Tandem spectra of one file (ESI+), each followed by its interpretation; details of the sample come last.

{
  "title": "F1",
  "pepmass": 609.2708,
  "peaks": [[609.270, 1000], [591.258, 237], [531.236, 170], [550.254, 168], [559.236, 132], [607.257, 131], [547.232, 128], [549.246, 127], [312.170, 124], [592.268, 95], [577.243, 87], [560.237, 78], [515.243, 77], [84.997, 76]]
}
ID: Best ion formula, uncertain: C34H41O10+. RT = 4.3 min

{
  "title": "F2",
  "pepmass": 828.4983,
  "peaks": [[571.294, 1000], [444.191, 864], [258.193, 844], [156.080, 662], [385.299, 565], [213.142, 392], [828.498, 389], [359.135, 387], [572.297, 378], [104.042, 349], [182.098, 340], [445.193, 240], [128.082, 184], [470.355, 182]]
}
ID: Fragments with one fitting formula: 128.082 C5H10N3O+. No confident formula. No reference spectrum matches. RT = 3.1 min

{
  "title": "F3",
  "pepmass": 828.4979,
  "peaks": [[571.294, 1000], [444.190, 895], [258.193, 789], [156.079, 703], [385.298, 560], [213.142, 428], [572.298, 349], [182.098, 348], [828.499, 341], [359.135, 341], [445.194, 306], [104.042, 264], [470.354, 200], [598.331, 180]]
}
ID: No confident formula. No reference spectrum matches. RT = 3.1 min

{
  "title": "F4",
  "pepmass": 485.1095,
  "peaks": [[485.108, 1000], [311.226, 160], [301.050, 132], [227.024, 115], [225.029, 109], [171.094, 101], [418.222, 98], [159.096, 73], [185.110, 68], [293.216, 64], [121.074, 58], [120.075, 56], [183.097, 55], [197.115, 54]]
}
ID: Likely siloxane background ion. A better scan would help confirm this. Estimated probability 0.93. RT = 4.1 min

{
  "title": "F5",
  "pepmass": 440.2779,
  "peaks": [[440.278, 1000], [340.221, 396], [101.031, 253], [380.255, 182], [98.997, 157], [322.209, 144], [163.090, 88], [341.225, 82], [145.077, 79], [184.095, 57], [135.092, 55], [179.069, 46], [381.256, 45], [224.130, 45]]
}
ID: Neutral losses: C2H4O2 to 380.255. Fragments with one fitting formula: 135.092 C8H11N2+. No confident formula. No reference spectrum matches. RT = 3.0 min

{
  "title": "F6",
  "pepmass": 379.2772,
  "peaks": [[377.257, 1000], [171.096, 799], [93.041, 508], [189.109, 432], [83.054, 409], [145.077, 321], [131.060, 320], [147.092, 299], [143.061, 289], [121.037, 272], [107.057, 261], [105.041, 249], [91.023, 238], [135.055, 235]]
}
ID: Fragments with one fitting formula: 147.092 C9H11N2+, 131.060 C8H7N2+. No confident formula. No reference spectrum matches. RT = 4.3 min

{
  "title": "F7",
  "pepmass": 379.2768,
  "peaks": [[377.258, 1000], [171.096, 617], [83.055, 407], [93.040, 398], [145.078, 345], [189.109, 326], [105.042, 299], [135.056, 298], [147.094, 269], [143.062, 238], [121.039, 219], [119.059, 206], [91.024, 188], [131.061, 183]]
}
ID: Fragments with one fitting formula: 131.061 C8H7N2+. No confident formula. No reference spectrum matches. RT = 4.3 min

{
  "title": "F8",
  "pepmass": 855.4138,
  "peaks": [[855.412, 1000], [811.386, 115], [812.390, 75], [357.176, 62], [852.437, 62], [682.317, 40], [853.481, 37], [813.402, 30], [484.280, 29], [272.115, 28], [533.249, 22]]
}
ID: Best ion formula, uncertain: C41H56N10NaO9+. Estimated probability 0.51. RT = 2.2 min.
Assigned peaks: 855.412 C41H56N10NaO9+ precursor | 813.402 C39H54N10NaO8+ (loss of C2H2O)

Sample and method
Species: Moorena bouillonii
MS platform: impact HD
Shrimp association: shrimp
Setting: Palmyra Atoll
Material: cyanobacterial biomass
Extract: dichloromethane-methanol (2:1)
Latitude and longitude as deposited: 5.88 N, 162.10 W
Data set: Moorena bouillonii extracts
